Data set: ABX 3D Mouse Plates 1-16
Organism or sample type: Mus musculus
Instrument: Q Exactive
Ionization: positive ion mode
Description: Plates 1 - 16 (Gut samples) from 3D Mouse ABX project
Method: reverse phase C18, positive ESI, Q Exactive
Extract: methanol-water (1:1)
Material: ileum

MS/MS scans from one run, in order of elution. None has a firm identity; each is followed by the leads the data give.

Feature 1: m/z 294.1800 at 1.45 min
> mass=69.0703, height=3.96
> mass=70.0656, height=24.84 "C4H8N+"
> mass=72.0812, height=15.37 "C4H10N+"
> mass=84.0448, height=18.08 "C4H6NO+"
> mass=84.0809, height=44.02 "C5H10N+"
> mass=86.0967, height=100.00 "C5H12N+"
> mass=102.0553, height=5.42 "C4H8NO2+ (C11H16N2O lost)"
> mass=110.0714, height=4.29 "C5H8N3+ (C10H16O3 lost)"
> mass=120.0809, height=79.98 "C8H10N+ (C7H14N2O3 lost)"
> mass=129.1024, height=34.35
> mass=130.0864, height=24.35 "C6H12NO2+ (C9H12N2O lost)"
> mass=136.0762, height=37.74 "C8H10NO+ (C7H14N2O2 lost)"
> mass=147.1128, height=27.12 "C6H15N2O2+ (C9H9NO lost)"
> mass=150.0777, height=3.92
> mass=166.0865, height=26.07 "C9H12NO2+ (C6H12N2O lost)"
> mass=173.1284, height=4.89 "C8H17N2O2+ (C7H7NO lost)"
> mass=175.1195, height=11.62
> mass=291.7908, height=3.61
> mass=294.1812, height=6.92 "C15H24N3O3+ precursor"
Interpretation: Ion C15H24N3O3+, likely [M+H]+ of C15H23N3O3; structure open. (p = 0.75)

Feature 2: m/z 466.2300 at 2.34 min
> mass=60.0449, height=11.30 "C2H6NO+"
> mass=70.0656, height=54.20 "C4H8N+"
> mass=72.0812, height=57.13 "C4H10N+"
> mass=74.0605, height=15.69 "C3H8NO+"
> mass=84.0447, height=23.84 "C4H6NO+"
> mass=84.0810, height=35.18 "C5H10N+"
> mass=86.0966, height=74.32 "C5H12N+"
> mass=87.0555, height=12.28 "C3H7N2O+"
> mass=88.0394, height=7.61 "C3H6NO2+"
> mass=101.0710, height=8.37 "C4H9N2O+"
> mass=102.0551, height=11.54 "C4H8NO2+"
> mass=104.0530, height=6.07
> mass=110.0715, height=36.69 "C5H8N3+"
> mass=116.0709, height=7.01 "C5H10NO2+"
> mass=120.0810, height=100.00 "C8H10N+"
> mass=121.0841, height=7.22
> mass=129.1026, height=31.98
> mass=130.0863, height=8.44 "C6H12NO2+"
> mass=136.0759, height=45.17 "C8H10NO+"
> mass=143.1185, height=11.68 "C7H15N2O+"
> mass=147.1129, height=12.89 "C6H15N2O2+"
> mass=156.0773, height=6.65 "C6H10N3O2+"
> mass=157.0615, height=8.17 "C6H9N2O3+"
> mass=159.1134, height=10.75 "C7H15N2O2+"
> mass=171.1132, height=7.30 "C8H15N2O2+"
> mass=173.1290, height=8.37 "C8H17N2O2+"
> mass=174.0876, height=12.17 "C6H12N3O3+"
> mass=187.1077, height=11.91 "C8H15N2O3+"
> mass=187.1446, height=7.45 "C9H19N2O2+"
> mass=201.1241, height=9.55 "C9H17N2O3+"
> mass=202.0825, height=26.78 "C7H12N3O4+"
> mass=207.1138, height=12.08 "C11H15N2O2+"
> mass=239.1141, height=12.22 "C10H15N4O3+"
> mass=265.1547, height=14.53 "C14H21N2O3+"
> mass=281.1505, height=7.31 "C14H21N2O4+ (C7H11N3O3 lost)"
> mass=349.1517, height=9.05 "C16H21N4O5+ (C5H11NO2 lost)"
Interpretation: Tentative composition C21H32N5O7+. Another ion of the same compound would help confirm this. (p = 0.56)

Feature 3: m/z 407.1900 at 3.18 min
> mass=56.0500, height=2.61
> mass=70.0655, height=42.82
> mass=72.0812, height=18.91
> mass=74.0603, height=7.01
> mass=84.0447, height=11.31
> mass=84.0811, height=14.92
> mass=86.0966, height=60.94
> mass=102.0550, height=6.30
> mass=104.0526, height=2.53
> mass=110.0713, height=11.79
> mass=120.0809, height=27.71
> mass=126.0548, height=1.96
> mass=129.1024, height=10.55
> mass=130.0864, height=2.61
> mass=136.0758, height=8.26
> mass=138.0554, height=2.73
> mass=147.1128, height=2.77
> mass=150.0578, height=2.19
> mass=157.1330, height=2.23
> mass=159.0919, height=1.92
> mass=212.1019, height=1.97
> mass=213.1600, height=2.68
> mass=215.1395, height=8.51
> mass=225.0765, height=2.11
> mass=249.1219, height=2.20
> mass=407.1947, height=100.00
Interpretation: Small ions: 136.0758 C8H10NO+, 120.0809 C8H10N+, 110.0713 C5H8N3+, 102.0550 C4H8NO2+, 86.0966 C5H12N+, 84.0811 C5H10N+, 84.0447 C4H6NO+, 74.0603 C3H8NO+, 72.0812 C4H10N+, 70.0655 C4H8N+. Commonly read as 120.0809 (phenylalanine immonium), 110.0713 (histidine immonium), 86.0966 (leucine or isoleucine immonium), though other structures fit. No formula scored well. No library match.

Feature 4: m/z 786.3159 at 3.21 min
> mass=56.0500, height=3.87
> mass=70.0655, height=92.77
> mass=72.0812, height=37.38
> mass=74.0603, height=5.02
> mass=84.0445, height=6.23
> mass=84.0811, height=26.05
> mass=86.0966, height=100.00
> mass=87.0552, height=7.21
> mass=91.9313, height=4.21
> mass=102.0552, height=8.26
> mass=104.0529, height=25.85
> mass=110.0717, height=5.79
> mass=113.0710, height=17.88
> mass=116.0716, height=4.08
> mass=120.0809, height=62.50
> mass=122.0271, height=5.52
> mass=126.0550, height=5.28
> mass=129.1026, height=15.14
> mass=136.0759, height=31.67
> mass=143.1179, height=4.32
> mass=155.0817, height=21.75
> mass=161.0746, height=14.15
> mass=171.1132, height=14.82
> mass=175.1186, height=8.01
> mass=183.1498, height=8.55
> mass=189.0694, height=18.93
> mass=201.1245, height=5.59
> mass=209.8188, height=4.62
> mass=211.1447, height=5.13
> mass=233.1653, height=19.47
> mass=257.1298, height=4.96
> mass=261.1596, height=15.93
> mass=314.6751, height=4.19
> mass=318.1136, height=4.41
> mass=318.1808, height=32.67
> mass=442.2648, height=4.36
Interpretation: Small ions: 171.1132 C8H15N2O2+, 155.0817 C7H11N2O2+, 136.0759 C8H10NO+, 126.0550 C6H8NO2+, 120.0809 C8H10N+, 113.0710 C5H9N2O+, 110.0717 C5H8N3+, 102.0552 C4H8NO2+, 87.0552 C3H7N2O+, 86.0966 C5H12N+, 84.0811 C5H10N+, 84.0445 C4H6NO+, 74.0603 C3H8NO+, 72.0812 C4H10N+, 70.0655 C4H8N+. Commonly read as 136.0759 (tyrosine immonium), 120.0809 (phenylalanine immonium), 86.0966 (leucine or isoleucine immonium), though other structures fit. No formula scored well. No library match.

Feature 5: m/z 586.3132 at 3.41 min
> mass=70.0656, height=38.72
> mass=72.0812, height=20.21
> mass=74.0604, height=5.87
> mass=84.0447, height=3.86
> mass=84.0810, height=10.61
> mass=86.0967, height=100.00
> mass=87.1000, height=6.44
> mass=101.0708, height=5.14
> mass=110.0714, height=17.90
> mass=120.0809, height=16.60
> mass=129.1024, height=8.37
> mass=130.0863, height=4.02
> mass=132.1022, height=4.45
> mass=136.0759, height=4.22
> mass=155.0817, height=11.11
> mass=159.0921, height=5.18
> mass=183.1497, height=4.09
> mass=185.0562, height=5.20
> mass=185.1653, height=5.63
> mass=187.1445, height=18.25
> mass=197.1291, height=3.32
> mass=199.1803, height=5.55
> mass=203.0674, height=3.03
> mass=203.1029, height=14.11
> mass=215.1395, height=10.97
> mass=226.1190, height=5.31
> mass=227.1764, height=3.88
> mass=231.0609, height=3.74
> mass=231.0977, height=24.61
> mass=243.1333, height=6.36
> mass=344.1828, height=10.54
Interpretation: Small ions: 159.0921 C10H11N2+, 155.0817 C7H11N2O2+, 120.0809 C8H10N+, 110.0714 C5H8N3+, 101.0708 C4H9N2O+, 86.0967 C5H12N+, 84.0810 C5H10N+, 74.0604 C3H8NO+, 72.0812 C4H10N+, 70.0656 C4H8N+. Commonly read as 120.0809 (phenylalanine immonium), 110.0714 (histidine immonium), 86.0967 (leucine or isoleucine immonium), though other structures fit. Candidate ion formulas, none certain: C31H44N3O8+, score 0.45. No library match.

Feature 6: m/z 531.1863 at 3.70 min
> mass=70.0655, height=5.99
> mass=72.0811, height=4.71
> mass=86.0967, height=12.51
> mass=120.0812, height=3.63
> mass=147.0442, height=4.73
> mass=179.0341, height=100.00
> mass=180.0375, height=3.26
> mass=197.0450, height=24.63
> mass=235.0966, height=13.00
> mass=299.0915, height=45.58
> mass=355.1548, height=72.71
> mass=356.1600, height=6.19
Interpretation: Precursor loses C6H8O6 to 355.1548. Small ions: 86.0967 C5H12N+, 70.0655 C4H8N+. No formula scored well. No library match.

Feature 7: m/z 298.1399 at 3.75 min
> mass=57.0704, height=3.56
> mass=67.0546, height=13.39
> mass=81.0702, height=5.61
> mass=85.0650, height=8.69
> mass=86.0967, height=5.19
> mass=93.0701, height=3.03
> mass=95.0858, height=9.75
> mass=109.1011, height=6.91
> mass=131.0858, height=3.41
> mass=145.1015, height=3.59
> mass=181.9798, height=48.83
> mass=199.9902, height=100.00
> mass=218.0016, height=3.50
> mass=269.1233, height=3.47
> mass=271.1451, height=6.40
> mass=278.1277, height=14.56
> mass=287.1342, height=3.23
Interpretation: Small ions: 109.1011 C8H13+, 95.0858 C7H11+, 86.0967 C5H12N+, 85.0650 C5H9O+, 81.0702 C6H9+, 67.0546 C5H7+. No formula scored well. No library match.

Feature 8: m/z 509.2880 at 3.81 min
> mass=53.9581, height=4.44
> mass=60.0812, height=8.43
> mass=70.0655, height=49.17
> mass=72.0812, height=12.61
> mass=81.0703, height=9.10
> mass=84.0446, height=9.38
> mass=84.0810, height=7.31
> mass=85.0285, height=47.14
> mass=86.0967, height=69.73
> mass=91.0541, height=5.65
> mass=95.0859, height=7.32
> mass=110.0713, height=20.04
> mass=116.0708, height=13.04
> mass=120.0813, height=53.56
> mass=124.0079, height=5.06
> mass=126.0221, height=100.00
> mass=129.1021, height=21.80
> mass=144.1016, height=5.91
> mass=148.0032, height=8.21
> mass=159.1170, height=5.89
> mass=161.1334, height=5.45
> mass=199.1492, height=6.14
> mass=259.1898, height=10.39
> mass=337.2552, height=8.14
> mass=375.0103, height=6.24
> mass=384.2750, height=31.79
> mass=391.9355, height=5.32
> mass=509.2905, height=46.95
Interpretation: Small ions: 159.1170 C12H15+, 120.0813 C8H10N+, 116.0708 C5H10NO2+, 110.0713 C5H8N3+, 95.0859 C7H11+, 91.0541 C7H7+, 86.0967 C5H12N+, 85.0285 C4H5O2+, 84.0810 C5H10N+, 84.0446 C4H6NO+, 81.0703 C6H9+, 72.0812 C4H10N+, 70.0655 C4H8N+, 60.0812 C3H10N+. Commonly read as 120.0813 (phenylalanine immonium), 110.0713 (histidine immonium), 86.0967 (leucine or isoleucine immonium), though other structures fit. No formula scored well. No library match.
